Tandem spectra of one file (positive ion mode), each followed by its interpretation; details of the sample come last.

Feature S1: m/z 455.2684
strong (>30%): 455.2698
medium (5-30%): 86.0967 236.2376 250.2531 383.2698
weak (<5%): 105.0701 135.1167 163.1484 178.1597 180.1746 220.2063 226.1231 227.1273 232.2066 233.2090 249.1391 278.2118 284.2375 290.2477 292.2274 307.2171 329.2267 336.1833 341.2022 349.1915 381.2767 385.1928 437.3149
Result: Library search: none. Candidate ion formulas, none certain: C30H35N2O2+ (score 0.10, explains 97%). Low-mass fragments fit 163.1484 C12H19+, 135.1167 C10H15+, 105.0701 C8H9+, 86.0967 C5H12N+. Retention time: 4.9 min.

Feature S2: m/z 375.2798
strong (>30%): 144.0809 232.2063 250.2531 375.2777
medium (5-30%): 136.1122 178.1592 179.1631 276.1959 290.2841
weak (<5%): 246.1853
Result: Ion formula probably C26H35N2+. Retention time: 4.9 min.
Fragment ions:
  375.2777: C26H35N2+ (precursor)
  232.2063: C16H26N+
  178.1592: C12H20N+
  144.0809: C10H10N+
  136.1122: C9H14N+

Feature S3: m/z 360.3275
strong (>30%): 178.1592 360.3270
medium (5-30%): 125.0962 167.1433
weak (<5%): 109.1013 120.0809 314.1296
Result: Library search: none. Candidate ion formulas, none certain: C24H42NO+ (score 0.41, explains 68%). Low-mass fragments fit 125.0962 C8H13O+. Retention time: 4.9 min.

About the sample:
Organism: Amycolatopsis
Acquired on: Q-Exactive
Preparation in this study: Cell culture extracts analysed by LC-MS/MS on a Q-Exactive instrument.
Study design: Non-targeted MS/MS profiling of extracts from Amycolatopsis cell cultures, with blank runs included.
Material: cell culture extract
Method: Q-Exactive LC-MS/MS
Project: Amycolatopsis Extracts
Keywords: Amycolatopsis, LC-MS/MS, extracts
